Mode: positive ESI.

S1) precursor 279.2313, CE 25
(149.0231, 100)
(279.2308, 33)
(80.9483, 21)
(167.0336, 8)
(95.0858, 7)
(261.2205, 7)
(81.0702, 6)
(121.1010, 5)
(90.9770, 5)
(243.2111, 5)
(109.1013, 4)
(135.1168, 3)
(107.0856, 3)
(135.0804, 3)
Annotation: Ion formula C18H31O2+; adduct and structure open. Much of the strong signal is not assigned to this ion. The spectrum may be mixed. Retention time: 2.4 min.

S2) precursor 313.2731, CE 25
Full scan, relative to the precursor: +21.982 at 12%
(313.2737, 100) C19H37O3+ precursor
(95.0860, 13) C7H11+
(271.2254, 13)
(81.0702, 9) C6H9+
(85.1016, 9) C6H13+
(90.9768, 9)
(248.9008, 8)
(109.1015, 8) C8H13+
(83.0860, 7) C6H11+
(123.1165, 6) C9H15+ (C10H22O3 lost)
(266.9106, 6)
(97.1012, 5) C7H13+
(257.2476, 4) C16H33O2+ (C3H4O lost)
(164.9207, 4)
Annotation: A weak lead: MG 16:0, C19H38O4, [M+H-H2O]+. (p = 0.69). Retention time: 2.4 min.

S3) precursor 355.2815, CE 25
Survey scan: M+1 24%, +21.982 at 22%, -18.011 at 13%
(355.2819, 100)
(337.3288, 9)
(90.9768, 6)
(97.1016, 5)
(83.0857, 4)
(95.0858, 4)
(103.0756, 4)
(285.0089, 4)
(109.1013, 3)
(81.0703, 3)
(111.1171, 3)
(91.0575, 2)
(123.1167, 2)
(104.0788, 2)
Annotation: Fragments with one fitting formula: 123.1167 C9H15+, 111.1171 C8H15+, 109.1013 C8H13+, 103.0756 C5H11O2+, 97.1016 C7H13+, 95.0858 C7H11+, 83.0857 C6H11+, 81.0703 C6H9+. No formula scored well. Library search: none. Retention time: 2.4 min.

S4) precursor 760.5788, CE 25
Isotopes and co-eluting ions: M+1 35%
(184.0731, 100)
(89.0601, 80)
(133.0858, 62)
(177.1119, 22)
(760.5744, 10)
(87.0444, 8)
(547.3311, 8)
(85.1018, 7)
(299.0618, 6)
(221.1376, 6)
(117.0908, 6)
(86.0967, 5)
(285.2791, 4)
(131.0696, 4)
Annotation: Fragments with one fitting formula: 133.0858 C6H13O3+, 117.0908 C6H13O2+, 89.0601 C4H9O2+, 87.0444 C4H7O2+. No formula scored well. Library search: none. Retention time: 2.4 min.

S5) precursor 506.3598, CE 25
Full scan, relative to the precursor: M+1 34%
(506.3594, 100) C26H53NO6P+ precursor
(104.1071, 38) C5H14NO+
(184.0729, 11) C5H15NO4P+
(86.0968, 9) C5H12N+
(240.0990, 8) C8H19NO5P+
(181.0256, 6) C5H10O5P+
(358.0716, 5)
(416.0455, 3)
(90.9769, 3)
(220.9337, 3)
(288.9205, 3)
(124.9995, 2) C2H6O4P+
(365.3050, 2) C23H41O3+ (C3H12NO3P lost)
(285.0274, 2)
Annotation: Ion C26H53NO6P+, likely [M+H]+ of C26H52NO6P; structure open. (p = 0.87). Retention time: 2.4 min.

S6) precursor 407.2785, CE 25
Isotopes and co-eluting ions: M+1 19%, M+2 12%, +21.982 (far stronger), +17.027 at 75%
(149.0231, 100) C8H5O3+
(167.0337, 23) C8H7O4+
(90.9771, 8)
(111.1169, 8) C8H15+
(129.1270, 5) C8H17O+
(361.3258, 4)
(213.8319, 4)
(220.9337, 4)
(80.9481, 2)
(82.9453, 2)
Annotation: Ion C24H39O5+, likely [M+H]+ of C24H38O5; structure open. Likely class: Benzene and substituted derivatives. (p = 0.98). Retention time: 2.4 min.
Structure candidates for C24H38O5 [M+H]+, most likely first: CCCCC(CC)COC(=O)c1ccccc1C(=O)OCC(CC)CC(O)CC 5% | CCCCCCCCOC(=O)c1ccccc1C(=O)OCCCCCCCCO (in silico) 5% | none of these 90%

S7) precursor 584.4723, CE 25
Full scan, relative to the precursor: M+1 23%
(133.0858, 100) C6H13O3+
(89.0600, 85) C4H9O2+
(371.2269, 56) C16H35O9+
(177.1117, 36) C8H17O4+
(283.1749, 7) C12H27O7+
(90.9771, 5)
(327.2021, 5) C14H31O8+
(221.1391, 4) C10H21O5+
(220.9322, 4)
(214.2318, 4)
(301.8107, 4)
(288.9215, 3)
(214.2117, 3)
(239.1496, 3)
Annotation: Tentatively CCCCCCCCCCCCCCOCCOCCOCCOCCOCCOCCOCCOCCO or a related isomer (C30H62O9, [M+NH4]+). (p = 0.59). Retention time: 2.4 min.
Structure candidates for C30H62O9 [M+NH4]+, most likely first: CCCCCCCCCCCCCCOCCOCCOCCOCCOCCOCCOCCOCCO 59% | none of these 41%

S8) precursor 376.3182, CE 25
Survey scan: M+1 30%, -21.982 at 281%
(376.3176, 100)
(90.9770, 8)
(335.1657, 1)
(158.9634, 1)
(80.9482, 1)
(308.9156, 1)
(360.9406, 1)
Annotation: Ion formula C22H43NNaO2+; adduct and structure open. Another ion of the same compound would help confirm this. Retention time: 2.4 min.

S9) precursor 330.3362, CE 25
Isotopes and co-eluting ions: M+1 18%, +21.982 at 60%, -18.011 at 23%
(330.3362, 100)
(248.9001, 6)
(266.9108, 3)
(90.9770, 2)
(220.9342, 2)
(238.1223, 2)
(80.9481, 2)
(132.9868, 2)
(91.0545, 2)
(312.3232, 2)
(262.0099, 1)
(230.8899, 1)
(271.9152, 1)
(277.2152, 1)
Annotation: Ion formula probably C20H44NO2+. Another ion of the same compound would help confirm this. Retention time: 2.4 min.

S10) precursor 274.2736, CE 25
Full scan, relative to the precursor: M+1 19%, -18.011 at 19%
(274.2733, 100) C16H36NO2+ precursor
(256.2632, 1) C16H34NO+ (H2O lost)
(106.0863, 1) C4H12NO2+ (C12H24 lost)
(90.9768, 1)
Annotation: Ion formula C16H36NO2+; adduct and structure open. (p = 1.00). Retention time: 2.4 min.
Structure candidates, most likely first: Palmitic acid, CCCCCCCCCCCCCCCC(=O)O as [M+NH4]+ 30% | Lauryldiethanolamine, CCCCCCCCCCCCN(CCO)CCO as [M+H]+ 7% | none of these 63%

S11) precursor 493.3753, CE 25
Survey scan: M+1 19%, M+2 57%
(184.0730, 100) C5H15NO4P+
(288.9214, 16)
(220.9342, 11)
(90.9769, 9)
(156.0765, 6)
(110.0711, 3)
(334.8069, 3)
(95.0856, 2)
(316.7960, 2)
(109.0762, 2)
Annotation: Ion formula probably C25H54N2O5P+. (p = 0.56). Retention time: 2.4 min.
Structure candidates for C25H53N2O5P [M+H]+, most likely first: CCCCCCCCCCCCCCCCCC(=O)NCCOP(=O)([O-])OCC[N+](C)(C)C 16% | CCCCCCCCCCCCCC(=O)NC(CCCC)COP(=O)([O-])OCC[N+](C)(C)C 6% | CCCCCCCCCC(=O)NC(CCCCCCCC)COP(=O)([O-])OCC[N+](C)(C)C (in silico) 4% | none of these 74%

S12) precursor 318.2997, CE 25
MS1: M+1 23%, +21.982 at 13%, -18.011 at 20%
(318.3000, 100) C18H40NO3+ precursor
(256.2628, 12) C16H34NO+ (C2H6O2 lost)
(254.8888, 3)
(236.8778, 2)
(120.0033, 2)
(133.1010, 1) C10H13+ (C8H27NO3 lost)
(234.9236, 1)
(90.9773, 1)
(147.0798, 1)
(155.1075, 1) C9H15O2+ (C9H25NO lost)
(252.9342, 1)
(300.2891, 1) C18H38NO2+ (H2O lost)
(164.9199, 1)
(149.0960, 1)
Annotation: Ion C18H40NO3+, likely [M+H]+ of C18H39NO3; structure open. (p = 0.78). Retention time: 2.4 min.

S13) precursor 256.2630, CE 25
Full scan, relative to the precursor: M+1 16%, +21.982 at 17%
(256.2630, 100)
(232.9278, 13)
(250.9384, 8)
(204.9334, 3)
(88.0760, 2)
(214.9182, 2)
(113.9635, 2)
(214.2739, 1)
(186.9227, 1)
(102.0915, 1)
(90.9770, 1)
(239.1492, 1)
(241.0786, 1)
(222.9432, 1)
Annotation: Ion formula probably C16H34NO+. This spectrum alone may not be enough to confirm it. Retention time: 2.4 min.

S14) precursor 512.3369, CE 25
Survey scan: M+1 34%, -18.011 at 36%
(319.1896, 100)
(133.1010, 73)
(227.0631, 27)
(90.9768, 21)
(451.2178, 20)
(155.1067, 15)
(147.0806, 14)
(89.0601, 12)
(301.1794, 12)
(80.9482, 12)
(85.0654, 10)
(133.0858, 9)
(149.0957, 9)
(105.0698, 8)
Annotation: Fragments with one fitting formula: 155.1067 C9H15O2+, 149.0957 C10H13O+, 133.1010 C10H13+, 133.0858 C6H13O3+, 105.0698 C8H9+, 89.0601 C4H9O2+. Formula candidates: C31H46NO5+ (score 0.22, explains 60%). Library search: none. Retention time: 2.4 min.

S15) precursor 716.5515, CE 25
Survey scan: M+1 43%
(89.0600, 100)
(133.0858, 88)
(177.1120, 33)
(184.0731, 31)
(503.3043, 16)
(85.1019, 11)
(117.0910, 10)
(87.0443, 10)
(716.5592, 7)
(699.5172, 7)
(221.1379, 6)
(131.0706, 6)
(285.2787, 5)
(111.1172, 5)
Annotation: Fragments with one fitting formula: 133.0858 C6H13O3+, 131.0706 C6H11O3+, 117.0910 C6H13O2+, 89.0600 C4H9O2+, 87.0443 C4H7O2+. No formula scored well. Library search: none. Retention time: 2.4 min.

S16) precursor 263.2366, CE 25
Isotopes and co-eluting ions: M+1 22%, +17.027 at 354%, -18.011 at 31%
(263.2362, 100) C18H31O+ precursor
(245.2260, 24) C18H29+ (H2O lost)
(95.0857, 22) C7H11+ (C11H20O lost)
(109.1014, 17) C8H13+ (C10H18O lost)
(81.0703, 16) C6H9+ (C12H22O lost)
(123.1167, 12) C9H15+ (C9H16O lost)
(121.1012, 10) C9H13+ (C9H18O lost)
(80.9485, 7)
(133.1013, 6) C10H13+ (C8H18O lost)
(147.1167, 6) C11H15+ (C7H16O lost)
(161.1323, 6) C12H17+ (C6H14O lost)
(135.1169, 6) C10H15+ (C8H16O lost)
(137.1318, 6) C10H17+ (C8H14O lost)
(149.1316, 6)
Annotation: Ion formula C18H31O+; adduct and structure open. Likely class: Fatty Acyls. (p = 1.00). Retention time: 2.5 min.

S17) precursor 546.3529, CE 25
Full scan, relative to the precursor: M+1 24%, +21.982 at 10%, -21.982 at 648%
(487.2785, 100) C23H45NaO7P+ (C3H9N lost)
(146.9816, 87) C2H5NaO4P+
(546.3515, 57) C26H54NNaO7P+ precursor
(341.3047, 47) C21H41O3+
(86.0967, 19) C5H12N+
(262.9218, 18)
(104.1071, 10) C5H14NO+
(90.9769, 9)
(184.0722, 6)
(102.1276, 5) C6H16N+
(410.8491, 5)
(194.9352, 4)
(220.9335, 4)
(80.9482, 4)
Annotation: Ion C26H54NNaO7P+, likely [M+Na]+ of C26H54NO7P; structure open. Likely class: Glycerophospholipids. (p = 0.93). Retention time: 2.5 min.

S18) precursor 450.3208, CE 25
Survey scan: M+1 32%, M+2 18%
(149.0231, 100) C8H5O3+
(127.1117, 85) C8H15O+
(167.0338, 55) C8H7O4+
(80.9483, 19)
(279.1599, 18) C16H23O4+ (C10H21NO lost)
(90.9771, 14)
(109.1014, 9) C8H13+
(184.0732, 9)
(314.8468, 7)
(324.8936, 6)
(215.1364, 6)
(113.1328, 5) C8H17+
(158.9630, 5)
(246.9452, 5)
Annotation: Ion formula probably C26H44NO5+. Likely class: Benzene and substituted derivatives. (p = 0.82). Retention time: 2.5 min.

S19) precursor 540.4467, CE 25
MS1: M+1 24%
(133.0857, 100)
(89.0600, 75)
(327.2005, 72)
(177.1121, 28)
(324.8926, 16)
(90.9771, 9)
(239.1490, 8) C10H23O6+
(214.8946, 6)
(80.9484, 5)
(327.2435, 5)
(256.9063, 5)
(404.2179, 5)
(221.1384, 5)
(220.9341, 4)
Annotation: Tentatively CCCCCCCCCCCCCCOCCOCCOCCOCCOCCOCCOCCO or a related isomer (C28H58O8, [M+NH4]+). (p = 0.58). Retention time: 2.5 min.
Structure candidates for C28H58O8 [M+NH4]+, most likely first: CCCCCCCCCCCCCCOCCOCCOCCOCCOCCOCCOCCO 58% | none of these 42%

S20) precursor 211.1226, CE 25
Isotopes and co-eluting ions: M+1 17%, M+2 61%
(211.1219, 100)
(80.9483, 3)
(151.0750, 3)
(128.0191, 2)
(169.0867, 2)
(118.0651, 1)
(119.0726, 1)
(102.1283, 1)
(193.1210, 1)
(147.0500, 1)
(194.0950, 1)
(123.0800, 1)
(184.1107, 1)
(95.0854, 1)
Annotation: Ion formula probably C14H15N2+. Retention time: 2.5 min.

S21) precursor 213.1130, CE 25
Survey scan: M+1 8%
(213.1126, 100) C12H13N4+ precursor
(197.0944, 42) C12H11N3+•
(196.0865, 12) C12H10N3+ (NH3 lost)
(88.0760, 12)
(177.0909, 5)
(195.1377, 4)
(82.9452, 2)
(195.1027, 2)
(153.0905, 2)
(177.1270, 2)
(83.0858, 1)
(85.0651, 1)
(111.0805, 1)
(149.1319, 1)
Annotation: Ion C12H13N4+, likely [M+H]+ of C12H12N4; structure open. (p = 0.86). Retention time: 2.5 min.
Structure candidates for C12H12N4 [M+H]+, most likely first: carbazole-3,6,9-triamine, Nc1ccc2c(c1)c1cc(N)ccc1n2N 13% | carbazole-2,7,9-triamine, Nc1ccc2c3ccc(N)cc3n(N)c2c1 10% | 5,10-dihydrophenazine-2,8-diamine, Nc1ccc2c(c1)Nc1cc(N)ccc1N2 5% | biphenylene-2,3,6,7-tetramine, Nc1cc2c(cc1N)-c1cc(N)c(N)cc1-2 5% | none of these 67%

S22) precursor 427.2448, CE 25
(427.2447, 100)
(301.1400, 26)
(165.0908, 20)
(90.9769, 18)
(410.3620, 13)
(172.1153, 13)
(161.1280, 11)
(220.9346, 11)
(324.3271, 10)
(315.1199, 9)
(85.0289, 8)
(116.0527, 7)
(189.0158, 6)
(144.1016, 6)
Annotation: Fragments with one fitting formula: 144.1016 C7H14NO2+, 85.0289 C4H5O2+. No formula scored well. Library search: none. The spectrum may be mixed. Retention time: 2.5 min.

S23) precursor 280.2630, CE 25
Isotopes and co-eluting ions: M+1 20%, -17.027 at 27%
(280.2633, 100) C18H34NO+ precursor
(263.2363, 52) C18H31O+ (NH3 lost)
(245.2257, 37) C18H29+ (H2O + NH3 lost)
(95.0858, 19) C7H11+ (C11H23NO lost)
(82.9453, 16)
(109.1013, 15) C8H13+ (C10H21NO lost)
(81.0702, 14) C6H9+ (C12H25NO lost)
(90.9770, 10)
(83.0859, 10) C6H11+ (C12H23NO lost)
(123.1168, 10) C9H15+ (C9H19NO lost)
(97.1014, 8) C7H13+ (C11H21NO lost)
(149.1322, 8) C11H17+ (C7H17NO lost)
(165.1635, 8) C12H21+ (C6H13NO lost)
(133.1012, 8) C10H13+ (C8H21NO lost)
Annotation: A weak lead: FA 18:2 amide, C18H33NO, [M+H]+. (p = 0.65). Retention time: 2.5 min.

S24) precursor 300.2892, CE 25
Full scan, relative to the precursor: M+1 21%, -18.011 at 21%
(300.2896, 100) C18H38NO2+ precursor
(283.2625, 48) C18H35O2+ (NH3 lost)
(282.2791, 18) C18H36NO+ (H2O lost)
(234.9603, 10)
(216.9504, 10)
(95.0858, 6) C7H11+
(282.3149, 6)
(164.9197, 5)
(109.1012, 4) C8H13+ (C10H25NO2 lost)
(83.0858, 4) C6H11+
(85.1014, 4) C6H13+
(236.9200, 4)
(265.1801, 4)
(89.0599, 4)
Annotation: [M+H]+ of C18H37NO2; probably Palmitoylethanolamide, CCCCCCCCCCCCCCCC(=O)NCCO or a near isomer. Likely class: Organonitrogen compounds. (p = 0.84). Retention time: 2.5 min.
Structure candidates for C18H37NO2 [M+H]+, most likely first: Palmitoylethanolamide, CCCCCCCCCCCCCCCC(=O)NCCO 31% | N-(3-hydroxypropyl)pentadecanamide, CCCCCCCCCCCCCCC(=O)NCCCO 4% | none of these 65%

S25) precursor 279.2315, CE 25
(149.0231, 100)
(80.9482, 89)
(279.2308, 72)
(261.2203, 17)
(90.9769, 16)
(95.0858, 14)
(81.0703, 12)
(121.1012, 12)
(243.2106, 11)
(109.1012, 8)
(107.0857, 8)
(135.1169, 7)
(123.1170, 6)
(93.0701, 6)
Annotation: Ion formula C18H31O2+; adduct and structure open. The spectrum may be mixed. Retention time: 2.5 min.

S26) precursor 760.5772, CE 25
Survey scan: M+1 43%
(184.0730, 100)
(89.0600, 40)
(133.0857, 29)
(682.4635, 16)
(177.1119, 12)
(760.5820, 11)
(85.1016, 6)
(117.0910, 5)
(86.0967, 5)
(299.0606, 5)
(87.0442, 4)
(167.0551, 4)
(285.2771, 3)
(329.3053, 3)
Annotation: Fragments with one fitting formula: 133.0857 C6H13O3+, 117.0910 C6H13O2+, 89.0600 C4H9O2+, 86.0967 C5H12N+, 85.1016 C6H13+. No formula scored well. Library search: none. Retention time: 2.5 min.

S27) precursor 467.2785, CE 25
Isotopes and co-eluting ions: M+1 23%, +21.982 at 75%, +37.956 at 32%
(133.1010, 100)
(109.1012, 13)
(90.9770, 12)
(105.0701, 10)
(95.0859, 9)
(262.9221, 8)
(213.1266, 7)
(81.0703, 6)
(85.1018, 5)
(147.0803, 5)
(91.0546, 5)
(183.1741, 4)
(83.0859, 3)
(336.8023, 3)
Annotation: Formula candidates: C29H39O5+ (score 0.60, explains 67%). If right, neutral C29H38O5, [M+H]+. Under C29H39O5+: fragments: 213.1266 C15H17O+, 147.0803 C10H11O+, 133.1010 C10H13+, 109.1012 C8H13+, 105.0701 C8H9+, 95.0859 C7H11+, 91.0546 C7H7+, 85.1018 C6H13+, 81.0703 C6H9+. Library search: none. Retention time: 2.5 min.

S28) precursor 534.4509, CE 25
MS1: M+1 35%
(534.4507, 100) C33H60NO4+ precursor
(256.2630, 35) C16H34NO+
(219.1739, 10) C15H23O+
(262.9214, 2)
(90.9768, 2)
(87.0444, 2) C4H7O2+
(305.2101, 2)
(488.1716, 1)
(214.8615, 1)
(398.8271, 1)
(80.9485, 1)
(267.9562, 1)
Annotation: Ion formula probably C33H60NO4+. (p = 0.52). Retention time: 2.5 min.
Structure candidates for C33H59NO4 [M+H]+, most likely first: CCCCCCCCCCCCN(CCO)CCOC(=O)CCc1cc(C(C)(C)C)c(O)c(C(C)(C)C)c1 (in silico) 13% | none of these 87%

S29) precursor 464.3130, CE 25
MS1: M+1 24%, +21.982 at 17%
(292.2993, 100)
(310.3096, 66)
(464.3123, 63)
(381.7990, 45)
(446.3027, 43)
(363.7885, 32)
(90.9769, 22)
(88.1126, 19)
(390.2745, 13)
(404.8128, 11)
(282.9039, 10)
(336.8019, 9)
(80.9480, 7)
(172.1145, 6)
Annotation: A weak lead: LPE O-18:2, C23H46NO6P, [M+H]+. Retention time: 2.5 min.

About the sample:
Source: Homo sapiens
Acquired on: ABI Sciex 6600 TripleTOF
This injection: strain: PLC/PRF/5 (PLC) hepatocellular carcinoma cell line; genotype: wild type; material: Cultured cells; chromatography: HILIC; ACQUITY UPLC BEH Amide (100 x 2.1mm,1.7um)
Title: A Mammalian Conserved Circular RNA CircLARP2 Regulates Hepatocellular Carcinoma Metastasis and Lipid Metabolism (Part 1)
